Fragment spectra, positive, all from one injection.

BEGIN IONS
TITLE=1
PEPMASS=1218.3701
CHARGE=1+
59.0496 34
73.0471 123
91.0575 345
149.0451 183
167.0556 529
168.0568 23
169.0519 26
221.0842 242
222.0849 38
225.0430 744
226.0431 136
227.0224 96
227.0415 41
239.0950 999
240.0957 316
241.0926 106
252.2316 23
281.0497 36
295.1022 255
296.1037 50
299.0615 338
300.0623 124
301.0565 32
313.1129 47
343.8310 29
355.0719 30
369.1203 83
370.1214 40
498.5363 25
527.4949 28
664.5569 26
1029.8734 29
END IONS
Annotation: Likely siloxane background ion. Elutes at 379 s.

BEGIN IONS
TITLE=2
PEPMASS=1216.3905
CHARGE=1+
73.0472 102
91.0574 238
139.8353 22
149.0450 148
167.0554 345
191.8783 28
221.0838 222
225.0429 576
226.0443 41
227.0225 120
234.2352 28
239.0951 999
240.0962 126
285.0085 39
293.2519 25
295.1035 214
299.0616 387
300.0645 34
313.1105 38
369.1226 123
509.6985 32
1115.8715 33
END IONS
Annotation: Likely siloxane background ion. Elutes at 385 s.

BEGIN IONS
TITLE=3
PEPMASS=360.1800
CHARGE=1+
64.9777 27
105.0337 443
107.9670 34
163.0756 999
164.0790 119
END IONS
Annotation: [M+NH4]+ of C20H22O5; best candidate, uncertain: Di(propylene glycol) dibenzoate, CC(COCC(C)OC(=O)c1ccccc1)OC(=O)c1ccccc1. Class: Benzene and substituted derivatives. Elutes at 385 s.
Ranked candidates for C20H22O5 [M+NH4]+: 63% Di(propylene glycol) dibenzoate, CC(COCC(C)OC(=O)c1ccccc1)OC(=O)c1ccccc1 | 14% 2-(2-benzoyloxypropoxy)propyl benzoate, CC(COC(=O)c1ccccc1)OCC(C)OC(=O)c1ccccc1 | 6% 2-(1-benzoyloxypropan-2-yloxy)propyl benzoate, CC(COC(=O)c1ccccc1)OC(C)COC(=O)c1ccccc1 | 4% 3-(3-benzoyloxypropoxy)propyl benzoate, O=C(OCCCOCCCOC(=O)c1ccccc1)c1ccccc1 | 13% other
Assigned peaks: 105.0337 C7H5O+ | 163.0756 C10H11O2+

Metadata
Organism or sample type: Homo sapiens
Mass spectrometer: Q Exactive
Method: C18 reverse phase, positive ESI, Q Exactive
Extract: ethanol-water (9:1)
Material: arm skin swab
Time: day 6
